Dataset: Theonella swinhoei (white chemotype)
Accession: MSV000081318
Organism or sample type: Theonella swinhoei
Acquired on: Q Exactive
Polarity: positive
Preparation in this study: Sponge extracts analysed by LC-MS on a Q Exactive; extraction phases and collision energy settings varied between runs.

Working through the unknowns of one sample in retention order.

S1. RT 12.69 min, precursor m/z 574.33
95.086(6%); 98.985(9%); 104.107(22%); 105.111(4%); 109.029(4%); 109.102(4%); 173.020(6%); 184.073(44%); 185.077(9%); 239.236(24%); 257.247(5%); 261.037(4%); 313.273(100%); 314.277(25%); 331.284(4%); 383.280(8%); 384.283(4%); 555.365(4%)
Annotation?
By mass alone: 104.107 C5H14NO+, 95.086 C7H11+. Commonly read as 104.107 (choline), though other structures fit.

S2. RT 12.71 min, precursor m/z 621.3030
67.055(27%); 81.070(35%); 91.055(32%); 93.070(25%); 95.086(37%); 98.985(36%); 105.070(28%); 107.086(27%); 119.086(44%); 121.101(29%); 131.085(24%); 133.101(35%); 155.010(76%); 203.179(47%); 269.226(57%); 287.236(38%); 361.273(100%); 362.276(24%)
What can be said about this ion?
By mass alone: 133.101 C10H13+, 131.085 C10H11+, 121.101 C9H13+, 119.086 C9H11+, 107.086 C8H11+, 105.070 C8H9+, 95.086 C7H11+, 93.070 C7H9+, 91.055 C7H7+, 81.070 C6H9+, 67.055 C5H7+. Commonly read as 91.055 (benzyl or tropylium), though other structures fit.

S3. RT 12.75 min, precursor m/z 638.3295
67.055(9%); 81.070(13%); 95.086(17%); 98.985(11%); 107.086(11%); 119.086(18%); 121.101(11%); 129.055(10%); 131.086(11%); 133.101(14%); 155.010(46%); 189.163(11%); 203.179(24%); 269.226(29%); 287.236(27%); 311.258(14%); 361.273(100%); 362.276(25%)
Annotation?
By mass alone: 133.101 C10H13+, 131.086 C10H11+, 121.101 C9H13+, 119.086 C9H11+, 107.086 C8H11+, 95.086 C7H11+, 81.070 C6H9+, 67.055 C5H7+.

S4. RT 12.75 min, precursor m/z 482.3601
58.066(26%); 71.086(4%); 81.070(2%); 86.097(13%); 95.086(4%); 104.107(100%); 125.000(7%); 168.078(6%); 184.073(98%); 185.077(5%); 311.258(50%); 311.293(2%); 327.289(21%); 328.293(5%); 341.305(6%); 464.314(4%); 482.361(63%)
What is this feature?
By mass alone: 104.107 C5H14NO+, 86.097 C5H12N+, 58.066 C3H8N+. Commonly read as 104.107 (choline), though other structures fit.

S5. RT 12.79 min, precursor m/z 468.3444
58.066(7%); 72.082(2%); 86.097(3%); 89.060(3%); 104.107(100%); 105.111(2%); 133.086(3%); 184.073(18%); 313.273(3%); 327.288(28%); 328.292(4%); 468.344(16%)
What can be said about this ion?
By mass alone: 104.107 C5H14NO+, 58.066 C3H8N+. Commonly read as 104.107 (choline), though other structures fit.

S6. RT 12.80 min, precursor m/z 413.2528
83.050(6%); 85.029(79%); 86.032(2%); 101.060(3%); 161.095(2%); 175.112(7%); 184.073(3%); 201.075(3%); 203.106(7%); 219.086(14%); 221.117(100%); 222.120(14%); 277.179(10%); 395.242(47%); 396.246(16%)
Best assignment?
By mass alone: 85.029 C4H5O2+, 83.050 C5H7O+.

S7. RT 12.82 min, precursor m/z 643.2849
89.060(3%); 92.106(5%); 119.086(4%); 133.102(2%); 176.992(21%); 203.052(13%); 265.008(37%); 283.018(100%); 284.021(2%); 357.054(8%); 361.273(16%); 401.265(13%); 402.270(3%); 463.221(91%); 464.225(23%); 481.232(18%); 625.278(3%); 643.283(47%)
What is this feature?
Unassigned.

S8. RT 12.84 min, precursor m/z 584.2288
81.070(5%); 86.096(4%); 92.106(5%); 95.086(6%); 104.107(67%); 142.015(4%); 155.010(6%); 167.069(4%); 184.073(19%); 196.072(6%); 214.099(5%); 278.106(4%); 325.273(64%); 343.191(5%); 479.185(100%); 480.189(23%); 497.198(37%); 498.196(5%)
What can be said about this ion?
By mass alone: 104.107 C5H14NO+, 95.086 C7H11+. Commonly read as 104.107 (choline), though other structures fit.

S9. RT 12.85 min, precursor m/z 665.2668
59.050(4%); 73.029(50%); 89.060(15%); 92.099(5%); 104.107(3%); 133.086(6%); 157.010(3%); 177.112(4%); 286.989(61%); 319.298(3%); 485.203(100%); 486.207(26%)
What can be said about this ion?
By mass alone: 89.060 C4H9O2+, 73.029 C3H5O2+.

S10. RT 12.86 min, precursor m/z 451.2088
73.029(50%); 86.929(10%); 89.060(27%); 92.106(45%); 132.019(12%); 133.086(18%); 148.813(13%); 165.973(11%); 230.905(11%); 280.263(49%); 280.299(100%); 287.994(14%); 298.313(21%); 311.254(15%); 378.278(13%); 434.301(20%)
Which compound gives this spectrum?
By mass alone: 89.060 C4H9O2+, 73.029 C3H5O2+. Commonly read as 89.060 (polyethylene glycol unit), though other structures fit.

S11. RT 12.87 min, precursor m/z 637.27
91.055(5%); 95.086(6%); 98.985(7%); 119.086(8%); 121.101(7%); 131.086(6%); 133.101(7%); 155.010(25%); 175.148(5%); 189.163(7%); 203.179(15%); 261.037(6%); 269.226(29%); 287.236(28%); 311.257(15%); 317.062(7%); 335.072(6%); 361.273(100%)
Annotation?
By mass alone: 133.101 C10H13+, 131.086 C10H11+, 121.101 C9H13+, 119.086 C9H11+, 95.086 C7H11+, 91.055 C7H7+.

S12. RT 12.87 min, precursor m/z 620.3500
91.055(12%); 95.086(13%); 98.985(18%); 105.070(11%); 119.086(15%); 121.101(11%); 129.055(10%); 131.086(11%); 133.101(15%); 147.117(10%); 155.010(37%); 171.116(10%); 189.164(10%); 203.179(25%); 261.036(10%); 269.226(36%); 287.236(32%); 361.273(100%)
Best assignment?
By mass alone: 147.117 C11H15+, 133.101 C10H13+, 131.086 C10H11+, 121.101 C9H13+, 119.086 C9H11+, 105.070 C8H9+, 95.086 C7H11+, 91.055 C7H7+.

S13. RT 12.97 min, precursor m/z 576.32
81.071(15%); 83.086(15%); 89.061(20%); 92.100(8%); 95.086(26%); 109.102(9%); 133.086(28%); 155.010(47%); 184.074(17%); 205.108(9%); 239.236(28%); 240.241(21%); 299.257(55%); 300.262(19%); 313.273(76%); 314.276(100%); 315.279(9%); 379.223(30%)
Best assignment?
By mass alone: 109.102 C8H13+, 95.086 C7H11+, 89.061 C4H9O2+, 83.086 C6H11+, 81.071 C6H9+. Commonly read as 89.061 (polyethylene glycol unit), though other structures fit.

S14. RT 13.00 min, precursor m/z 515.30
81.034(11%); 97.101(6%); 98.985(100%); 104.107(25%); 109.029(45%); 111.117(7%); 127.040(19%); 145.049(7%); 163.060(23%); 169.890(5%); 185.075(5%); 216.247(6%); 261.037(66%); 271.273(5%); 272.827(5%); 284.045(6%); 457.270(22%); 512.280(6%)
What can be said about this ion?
By mass alone: 127.040 C6H7O3+, 111.117 C8H15+, 109.029 C6H5O2+, 104.107 C5H14NO+, 97.101 C7H13+, 81.034 C5H5O+. Commonly read as 104.107 (choline), though other structures fit.

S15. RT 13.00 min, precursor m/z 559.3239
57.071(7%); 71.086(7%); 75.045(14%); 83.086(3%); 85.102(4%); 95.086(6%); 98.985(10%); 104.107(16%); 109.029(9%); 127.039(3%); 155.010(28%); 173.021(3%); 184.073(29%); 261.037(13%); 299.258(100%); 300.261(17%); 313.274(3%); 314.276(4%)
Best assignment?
By mass alone: 109.029 C6H5O2+, 104.107 C5H14NO+, 95.086 C7H11+, 75.045 C3H7O2+. Commonly read as 104.107 (choline), though other structures fit.

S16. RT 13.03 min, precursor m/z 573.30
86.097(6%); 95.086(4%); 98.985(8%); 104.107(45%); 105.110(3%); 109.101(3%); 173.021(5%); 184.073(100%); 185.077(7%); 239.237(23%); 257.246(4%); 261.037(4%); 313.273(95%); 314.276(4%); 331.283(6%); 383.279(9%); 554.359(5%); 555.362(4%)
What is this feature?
By mass alone: 104.107 C5H14NO+, 86.097 C5H12N+. Commonly read as 104.107 (choline), though other structures fit.

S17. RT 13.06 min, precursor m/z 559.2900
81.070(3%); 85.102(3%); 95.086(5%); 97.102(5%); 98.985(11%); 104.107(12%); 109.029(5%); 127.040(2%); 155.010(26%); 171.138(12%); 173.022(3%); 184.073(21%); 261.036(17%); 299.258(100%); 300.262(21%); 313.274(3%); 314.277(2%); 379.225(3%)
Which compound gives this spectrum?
By mass alone: 104.107 C5H14NO+, 97.102 C7H13+.

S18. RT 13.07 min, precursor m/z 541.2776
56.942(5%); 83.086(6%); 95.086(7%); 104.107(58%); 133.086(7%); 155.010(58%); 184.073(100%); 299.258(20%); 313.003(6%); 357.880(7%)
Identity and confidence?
By mass alone: 104.107 C5H14NO+, 95.086 C7H11+, 83.086 C6H11+. Commonly read as 104.107 (choline), though other structures fit.

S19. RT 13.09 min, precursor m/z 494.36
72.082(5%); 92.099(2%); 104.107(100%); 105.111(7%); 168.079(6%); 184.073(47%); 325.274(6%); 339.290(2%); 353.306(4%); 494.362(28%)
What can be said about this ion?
By mass alone: 104.107 C5H14NO+. Commonly read as 104.107 (choline), though other structures fit.

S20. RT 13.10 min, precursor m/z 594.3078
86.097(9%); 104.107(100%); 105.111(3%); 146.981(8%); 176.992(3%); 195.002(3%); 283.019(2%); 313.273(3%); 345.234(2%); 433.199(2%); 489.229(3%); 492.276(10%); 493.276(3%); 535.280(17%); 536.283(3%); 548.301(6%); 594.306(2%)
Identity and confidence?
By mass alone: 104.107 C5H14NO+, 86.097 C5H12N+. Commonly read as 104.107 (choline), though other structures fit.

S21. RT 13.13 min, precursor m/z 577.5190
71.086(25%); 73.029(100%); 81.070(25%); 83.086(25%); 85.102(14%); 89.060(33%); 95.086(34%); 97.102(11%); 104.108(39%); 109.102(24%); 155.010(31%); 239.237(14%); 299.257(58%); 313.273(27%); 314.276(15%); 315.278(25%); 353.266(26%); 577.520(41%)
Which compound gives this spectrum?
By mass alone: 109.102 C8H13+, 104.108 C5H14NO+, 97.102 C7H13+, 95.086 C7H11+, 89.060 C4H9O2+, 85.102 C6H13+, 83.086 C6H11+, 81.070 C6H9+, 73.029 C3H5O2+, 71.086 C5H11+. Commonly read as 104.108 (choline), 89.060 (polyethylene glycol unit), though other structures fit.

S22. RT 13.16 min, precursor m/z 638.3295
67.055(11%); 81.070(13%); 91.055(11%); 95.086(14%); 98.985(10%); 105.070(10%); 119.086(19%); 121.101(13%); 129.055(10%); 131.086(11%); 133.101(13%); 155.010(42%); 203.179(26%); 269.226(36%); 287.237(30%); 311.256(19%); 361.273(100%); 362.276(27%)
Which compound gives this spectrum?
By mass alone: 133.101 C10H13+, 131.086 C10H11+, 129.055 C6H9O3+, 121.101 C9H13+, 119.086 C9H11+, 105.070 C8H9+, 95.086 C7H11+, 91.055 C7H7+, 81.070 C6H9+, 67.055 C5H7+.

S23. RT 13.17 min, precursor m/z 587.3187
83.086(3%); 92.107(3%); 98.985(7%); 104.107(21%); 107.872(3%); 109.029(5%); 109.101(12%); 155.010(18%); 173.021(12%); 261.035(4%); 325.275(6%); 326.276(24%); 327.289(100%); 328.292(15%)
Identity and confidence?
By mass alone: 109.101 C8H13+, 104.107 C5H14NO+. Commonly read as 104.107 (choline), though other structures fit.

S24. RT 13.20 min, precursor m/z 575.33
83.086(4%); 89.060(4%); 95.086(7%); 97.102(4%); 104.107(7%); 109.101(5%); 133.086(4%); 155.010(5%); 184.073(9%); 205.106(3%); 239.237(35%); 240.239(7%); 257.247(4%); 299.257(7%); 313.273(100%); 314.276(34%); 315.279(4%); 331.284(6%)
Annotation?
By mass alone: 104.107 C5H14NO+, 95.086 C7H11+.

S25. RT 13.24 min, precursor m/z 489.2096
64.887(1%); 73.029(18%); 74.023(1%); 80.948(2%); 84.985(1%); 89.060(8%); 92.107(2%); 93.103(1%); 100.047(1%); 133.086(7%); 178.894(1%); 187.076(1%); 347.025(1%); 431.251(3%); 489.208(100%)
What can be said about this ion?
By mass alone: 89.060 C4H9O2+, 73.029 C3H5O2+. Commonly read as 89.060 (polyethylene glycol unit), though other structures fit.
